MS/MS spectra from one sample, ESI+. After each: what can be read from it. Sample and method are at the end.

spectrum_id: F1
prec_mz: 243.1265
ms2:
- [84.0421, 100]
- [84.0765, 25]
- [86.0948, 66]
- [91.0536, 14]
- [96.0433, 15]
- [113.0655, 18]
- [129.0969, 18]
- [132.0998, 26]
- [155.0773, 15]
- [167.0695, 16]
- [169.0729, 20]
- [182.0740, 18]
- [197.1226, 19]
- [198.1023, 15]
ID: Losses from the precursor: CH2O2 to 197.1226. By mass alone: 86.0948 C5H12N+. Observed at 3.0 min.

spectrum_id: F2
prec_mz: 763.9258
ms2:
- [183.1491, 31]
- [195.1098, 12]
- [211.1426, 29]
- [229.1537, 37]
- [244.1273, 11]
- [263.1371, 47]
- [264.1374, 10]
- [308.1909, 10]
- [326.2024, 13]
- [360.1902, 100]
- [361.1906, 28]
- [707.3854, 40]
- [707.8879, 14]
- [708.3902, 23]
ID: Unknown. Observed at 4.4 min.

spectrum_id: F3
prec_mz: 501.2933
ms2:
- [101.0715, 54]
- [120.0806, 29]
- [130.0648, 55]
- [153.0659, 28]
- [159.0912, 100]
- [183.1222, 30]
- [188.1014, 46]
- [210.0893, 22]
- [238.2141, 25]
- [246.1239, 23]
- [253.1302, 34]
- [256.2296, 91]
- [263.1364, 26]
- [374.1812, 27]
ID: By mass alone: 101.0715 C4H9N2O+. Observed at 4.5 min.

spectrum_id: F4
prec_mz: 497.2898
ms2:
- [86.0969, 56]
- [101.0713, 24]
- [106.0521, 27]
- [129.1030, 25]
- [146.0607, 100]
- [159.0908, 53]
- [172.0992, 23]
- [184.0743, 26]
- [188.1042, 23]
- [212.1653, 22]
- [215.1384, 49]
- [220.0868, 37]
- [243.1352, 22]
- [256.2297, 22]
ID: By mass alone: 101.0713 C4H9N2O+, 86.0969 C5H12N+. Observed at 4.6 min.

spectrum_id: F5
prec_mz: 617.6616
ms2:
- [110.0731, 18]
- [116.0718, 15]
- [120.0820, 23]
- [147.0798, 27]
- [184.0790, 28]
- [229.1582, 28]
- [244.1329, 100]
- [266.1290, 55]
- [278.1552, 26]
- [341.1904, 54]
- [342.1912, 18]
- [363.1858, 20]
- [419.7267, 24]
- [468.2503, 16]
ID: By mass alone: 116.0718 C5H10NO2+. Observed at 4.7 min.

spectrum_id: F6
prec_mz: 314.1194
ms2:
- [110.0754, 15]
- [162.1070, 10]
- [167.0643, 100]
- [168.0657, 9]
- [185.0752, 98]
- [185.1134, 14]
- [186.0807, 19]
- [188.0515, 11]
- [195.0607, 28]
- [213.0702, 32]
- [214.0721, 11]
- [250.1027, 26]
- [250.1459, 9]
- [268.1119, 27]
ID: Losses from the precursor: CH2O2 to 268.1119, CH2O2 + H2O to 250.1027, C5H7NO3 to 185.0752. Observed at 4.7 min.

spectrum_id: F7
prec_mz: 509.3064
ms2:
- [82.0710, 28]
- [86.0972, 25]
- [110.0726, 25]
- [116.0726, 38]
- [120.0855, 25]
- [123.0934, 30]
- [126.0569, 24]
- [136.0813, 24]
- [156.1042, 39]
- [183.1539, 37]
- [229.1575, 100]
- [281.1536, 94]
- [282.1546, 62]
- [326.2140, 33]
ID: By mass alone: 126.0569 C6H8NO2+, 123.0934 C7H11N2+, 86.0972 C5H12N+. Observed at 4.7 min.

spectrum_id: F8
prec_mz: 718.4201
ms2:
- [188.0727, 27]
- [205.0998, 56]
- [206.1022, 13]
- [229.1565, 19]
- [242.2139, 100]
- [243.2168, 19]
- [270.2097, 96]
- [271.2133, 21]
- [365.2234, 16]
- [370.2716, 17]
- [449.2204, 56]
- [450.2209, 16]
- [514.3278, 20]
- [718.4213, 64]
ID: Candidate ion formulas, none certain: C45H56N3O5+ 0.31. Observed at 4.7 min.

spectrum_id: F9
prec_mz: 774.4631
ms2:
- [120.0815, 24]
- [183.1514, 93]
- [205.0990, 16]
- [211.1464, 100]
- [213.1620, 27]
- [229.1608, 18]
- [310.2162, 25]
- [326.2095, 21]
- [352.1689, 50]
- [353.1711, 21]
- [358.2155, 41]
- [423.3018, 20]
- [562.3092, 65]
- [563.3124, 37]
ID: Tentative composition C42H60N7O7+. A better scan would help confirm this. Confidence 0.69. Observed at 4.7 min.
Fragment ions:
120.0815: C8H10N+
183.1514: C10H19N2O+
229.1608: C16H21O+

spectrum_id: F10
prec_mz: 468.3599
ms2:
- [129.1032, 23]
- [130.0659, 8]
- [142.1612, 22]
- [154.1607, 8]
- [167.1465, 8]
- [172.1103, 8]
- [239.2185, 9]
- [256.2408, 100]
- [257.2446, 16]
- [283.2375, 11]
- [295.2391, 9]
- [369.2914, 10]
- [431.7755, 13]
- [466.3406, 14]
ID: By mass alone: 154.1607 C10H20N+. Observed at 4.7 min.

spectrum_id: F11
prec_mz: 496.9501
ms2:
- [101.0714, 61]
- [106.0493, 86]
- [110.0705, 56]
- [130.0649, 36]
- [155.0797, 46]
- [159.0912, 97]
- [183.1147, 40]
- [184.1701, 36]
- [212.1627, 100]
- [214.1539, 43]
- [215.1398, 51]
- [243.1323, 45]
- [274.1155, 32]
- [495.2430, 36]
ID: By mass alone: 106.0493 C3H8NO3+, 101.0714 C4H9N2O+. Observed at 4.8 min.

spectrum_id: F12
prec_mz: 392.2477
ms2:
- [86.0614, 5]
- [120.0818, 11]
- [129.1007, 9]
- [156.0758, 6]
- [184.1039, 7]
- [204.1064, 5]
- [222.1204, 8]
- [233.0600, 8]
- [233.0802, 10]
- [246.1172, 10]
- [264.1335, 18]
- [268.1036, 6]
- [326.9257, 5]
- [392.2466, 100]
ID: By mass alone: 86.0614 C4H8NO+. Observed at 4.9 min.

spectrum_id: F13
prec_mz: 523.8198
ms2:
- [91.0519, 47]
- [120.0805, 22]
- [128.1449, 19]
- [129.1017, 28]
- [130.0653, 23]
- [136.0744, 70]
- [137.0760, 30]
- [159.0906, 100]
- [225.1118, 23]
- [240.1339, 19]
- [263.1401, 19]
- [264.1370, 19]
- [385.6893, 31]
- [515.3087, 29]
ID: By mass alone: 128.1449 C8H18N+. Observed at 4.9 min.

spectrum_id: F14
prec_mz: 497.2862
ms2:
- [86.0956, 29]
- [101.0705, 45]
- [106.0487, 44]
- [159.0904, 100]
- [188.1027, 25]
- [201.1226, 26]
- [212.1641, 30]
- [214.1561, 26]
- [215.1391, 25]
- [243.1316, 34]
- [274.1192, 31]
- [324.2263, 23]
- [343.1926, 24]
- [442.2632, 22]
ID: By mass alone: 106.0487 C3H8NO3+, 101.0705 C4H9N2O+, 86.0956 C5H12N+. Observed at 5.7 min.

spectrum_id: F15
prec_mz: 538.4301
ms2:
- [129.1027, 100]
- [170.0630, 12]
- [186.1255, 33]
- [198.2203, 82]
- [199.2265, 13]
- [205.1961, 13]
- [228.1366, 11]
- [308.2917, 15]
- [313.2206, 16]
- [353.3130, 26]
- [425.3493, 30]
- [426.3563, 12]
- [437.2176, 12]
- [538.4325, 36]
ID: C29H56N5O4+; most likely C29H55N5O4 as [M+H]+. No structure assigned. Class: Carboxylic acids and derivatives. A better scan would help confirm this. Confidence 0.88. Observed at 6.0 min.
Fragment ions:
129.1027: C6H13N2O+
198.2203: C13H28N+
205.1961: C15H25+
308.2917: C20H38NO+
313.2206: C15H29N4O3+
353.3130: C21H41N2O2+
538.4325: C29H56N5O4+ (precursor)

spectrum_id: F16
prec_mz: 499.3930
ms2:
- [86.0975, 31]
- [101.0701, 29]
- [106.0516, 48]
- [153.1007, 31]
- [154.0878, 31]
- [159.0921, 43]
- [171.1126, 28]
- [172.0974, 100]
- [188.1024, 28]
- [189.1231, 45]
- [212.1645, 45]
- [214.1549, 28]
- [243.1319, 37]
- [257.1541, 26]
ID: By mass alone: 101.0701 C4H9N2O+, 86.0975 C5H12N+. Observed at 6.6 min.

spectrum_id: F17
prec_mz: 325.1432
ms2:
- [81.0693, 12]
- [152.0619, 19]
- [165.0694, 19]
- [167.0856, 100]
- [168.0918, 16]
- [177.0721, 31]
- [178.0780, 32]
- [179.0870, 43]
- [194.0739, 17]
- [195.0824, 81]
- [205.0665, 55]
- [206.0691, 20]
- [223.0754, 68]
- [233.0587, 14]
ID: C20H21O4+; most likely C20H20O4 as [M+H]+. No structure assigned. Confidence 0.82. Observed at 6.8 min.
Chance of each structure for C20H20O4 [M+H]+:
diethyl (E)-2,3-diphenylbut-2-enedioate, CCOC(=O)C(=C(C(=O)OCC)c1ccccc1)c1ccccc1 (0.34)
none of these (0.66)
Fragment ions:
81.0693: C6H9+
165.0694: C13H9+
167.0856: C13H11+
177.0721: C14H9+
179.0870: C14H11+
195.0824: C14H11O+
205.0665: C15H9O+
223.0754: C15H11O2+

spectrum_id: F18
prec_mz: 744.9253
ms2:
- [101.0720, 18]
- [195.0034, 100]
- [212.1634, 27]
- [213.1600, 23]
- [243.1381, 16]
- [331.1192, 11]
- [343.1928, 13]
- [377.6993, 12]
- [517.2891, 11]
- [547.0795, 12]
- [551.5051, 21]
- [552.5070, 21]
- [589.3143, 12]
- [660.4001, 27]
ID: By mass alone: 101.0720 C4H9N2O+. Observed at 6.9 min.

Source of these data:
Source given for the study: environmental samples
Mass spectrometer: maXis
Preparation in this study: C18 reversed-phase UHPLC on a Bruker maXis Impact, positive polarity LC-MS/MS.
Material: bacterial isolate
Setting: cave
Dataset: Cave Bacteria Metabolic Profiling
MassIVE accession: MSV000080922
